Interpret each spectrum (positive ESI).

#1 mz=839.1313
69.0341 14 C4H5O+
81.0340 20 C5H5O+
97.0286 5 C5H5O2+
109.0285 16 C6H5O2+
127.0391 13 C6H7O3+
134.0550 5
219.0290 7 C11H7O5+
235.0235 7 C11H7O6+
237.0971 5
247.0231 7 C12H7O6+
265.1746 5
273.0018 6
275.0187 8 C13H7O7+
277.0342 98 C13H9O7+
291.0135 9 C13H7O8+
303.0130 100
314.7626 4
319.0085 23
375.0722 6 C18H15O9+
393.0811 16 C18H17O10+
450.9624 6 C13H7O18+
839.1349 8 C38H31O22+ precursor
Assignment: C38H31O22+; most likely C38H30O22 as [M+H]+. No structure assigned. Likely class: Tannins. Retention time: 340 s.

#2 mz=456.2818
57.0342 7 C3H5O+
61.0291 9 C2H5O2+
69.0342 17 C4H5O+
73.0290 58 C3H5O2+
85.0289 100 C4H5O2+
91.0392 5 C3H7O3+
97.0288 67 C5H5O2+
99.0444 4 C5H7O2+
109.0285 7 C6H5O2+
115.0392 41 C5H7O3+
127.0390 51 C6H7O3+
133.0495 69 C5H9O4+
145.0495 93 C6H9O4+
150.0762 4 C5H12NO4+
163.0601 31 C6H11O5+
223.0598 11 C11H11O5+
241.0704 12 C11H13O6+
259.0808 10
Assignment: Tentatively CCCCCCCCOC1OC(COC2OC(C)C(O)C(O)C2O)C(O)C(O)C1O or a related isomer (C20H38O10, [M+NH4]+). Likely class: Fatty Acyls. Retention time: 343 s.

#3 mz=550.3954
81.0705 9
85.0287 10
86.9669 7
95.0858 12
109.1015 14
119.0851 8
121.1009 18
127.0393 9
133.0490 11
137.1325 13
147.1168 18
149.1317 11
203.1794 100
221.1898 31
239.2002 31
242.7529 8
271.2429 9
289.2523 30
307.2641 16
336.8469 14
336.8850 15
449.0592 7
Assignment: Ranked ion formulas (unconfirmed): C28H56NO9+ 0.51. Under C28H56NO9+: main product ions: 289.2523 C20H33O+, 271.2429 C20H31+, 239.2002 C15H27O2+, 221.1898 C15H25O+, 203.1794 C15H23+, 149.1317 C11H17+, 147.1168 C11H15+, 137.1325 C10H17+, 133.0490 C5H9O4+, 127.0393 C6H7O3+, 121.1009 C9H13+, 119.0851 C9H11+, 109.1015 C8H13+, 95.0858 C7H11+, 85.0287 C4H5O2+, 81.0705 C6H9+. Retention time: 344 s.

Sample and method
Organism: Euphorbia
Instrument: Orbitrap Fusion
Sample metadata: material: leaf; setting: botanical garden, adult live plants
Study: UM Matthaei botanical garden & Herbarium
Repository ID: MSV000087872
